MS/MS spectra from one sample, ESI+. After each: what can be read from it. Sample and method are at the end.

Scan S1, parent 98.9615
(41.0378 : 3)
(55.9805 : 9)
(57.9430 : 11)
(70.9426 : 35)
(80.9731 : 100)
Reads as inorganic or metal-containing ion.

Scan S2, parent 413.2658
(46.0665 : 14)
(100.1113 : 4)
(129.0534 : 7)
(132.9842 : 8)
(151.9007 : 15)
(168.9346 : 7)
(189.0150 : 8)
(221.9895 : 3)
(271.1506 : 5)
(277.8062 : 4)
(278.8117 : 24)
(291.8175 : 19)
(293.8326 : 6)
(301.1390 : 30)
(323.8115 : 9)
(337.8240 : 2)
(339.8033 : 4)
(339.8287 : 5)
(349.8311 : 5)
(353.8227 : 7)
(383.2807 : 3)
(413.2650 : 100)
Best ion formula, uncertain: C24H38NaO4+.

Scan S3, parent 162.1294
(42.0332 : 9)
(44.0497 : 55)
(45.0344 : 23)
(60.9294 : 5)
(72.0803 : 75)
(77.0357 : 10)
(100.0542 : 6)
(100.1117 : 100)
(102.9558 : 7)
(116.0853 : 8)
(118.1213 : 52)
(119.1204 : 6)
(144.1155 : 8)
Low-mass fragments fit 100.1117 C6H14N+, 72.0803 C4H10N+, 44.0497 C2H6N+. No confident formula. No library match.

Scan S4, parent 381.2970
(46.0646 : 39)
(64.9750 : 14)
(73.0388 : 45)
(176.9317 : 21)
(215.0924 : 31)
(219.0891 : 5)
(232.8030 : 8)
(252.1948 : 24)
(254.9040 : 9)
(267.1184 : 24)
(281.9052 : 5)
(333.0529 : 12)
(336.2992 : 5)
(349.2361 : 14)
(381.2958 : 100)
Low-mass fragments fit 73.0388 C2H5N2O+, 46.0646 C2H8N+. No confident formula. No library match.

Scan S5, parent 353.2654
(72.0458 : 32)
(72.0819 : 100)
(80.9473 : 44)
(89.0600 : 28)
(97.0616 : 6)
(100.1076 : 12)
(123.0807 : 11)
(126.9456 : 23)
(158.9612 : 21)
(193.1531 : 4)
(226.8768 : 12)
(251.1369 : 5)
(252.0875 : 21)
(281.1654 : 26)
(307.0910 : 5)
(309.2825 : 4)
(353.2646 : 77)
Low-mass fragments fit 123.0807 C8H11O+, 89.0600 C4H9O2+. Commonly read as 89.0600 (polyethylene glycol unit), though other structures fit. No confident formula. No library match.

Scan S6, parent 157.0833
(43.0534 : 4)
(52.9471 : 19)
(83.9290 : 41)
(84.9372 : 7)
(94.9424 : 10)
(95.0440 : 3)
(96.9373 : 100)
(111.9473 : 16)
Reads as inorganic or metal-containing ion.

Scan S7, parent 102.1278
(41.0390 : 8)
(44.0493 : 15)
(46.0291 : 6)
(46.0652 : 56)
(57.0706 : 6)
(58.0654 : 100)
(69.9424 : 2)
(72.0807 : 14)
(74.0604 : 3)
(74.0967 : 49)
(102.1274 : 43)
[M+H]+ of C6H15N, probably Triethylamine, CCN(CC)CC. Likely class: Organonitrogen compounds.
Structure candidates for C6H15N [M+H]+, most likely first: Triethylamine, CCN(CC)CC (0.80); other (0.20)
Assigned peaks: 102.1274 = C6H16N+ (precursor); 74.0967 = C4H12N+ (C2H4 lost); 72.0807 = C4H10N+ (C2H6 lost); 58.0654 = C3H8N+ (C3H8 lost); 57.0706 = C4H9+ (C2H7N lost); 46.0652 = C2H8N+ (C4H8 lost); 44.0493 = C2H6N+ (C4H10 lost); 41.0390 = C3H5+ (C3H11N lost)

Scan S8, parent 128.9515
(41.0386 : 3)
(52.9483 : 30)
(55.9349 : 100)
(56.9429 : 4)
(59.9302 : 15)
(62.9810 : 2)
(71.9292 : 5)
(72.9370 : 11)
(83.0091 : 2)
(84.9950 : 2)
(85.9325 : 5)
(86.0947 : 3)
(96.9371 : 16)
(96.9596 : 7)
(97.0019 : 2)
Reads as inorganic or metal-containing ion.

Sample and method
Organism or sample type: Homo sapiens
Mass spectrometer: 6545 Q-TOF LC/MS
Study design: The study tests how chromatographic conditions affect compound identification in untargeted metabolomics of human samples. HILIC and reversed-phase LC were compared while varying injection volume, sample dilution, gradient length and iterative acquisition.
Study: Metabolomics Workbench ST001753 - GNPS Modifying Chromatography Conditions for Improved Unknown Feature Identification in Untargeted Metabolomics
Keywords: GNPS
Accession: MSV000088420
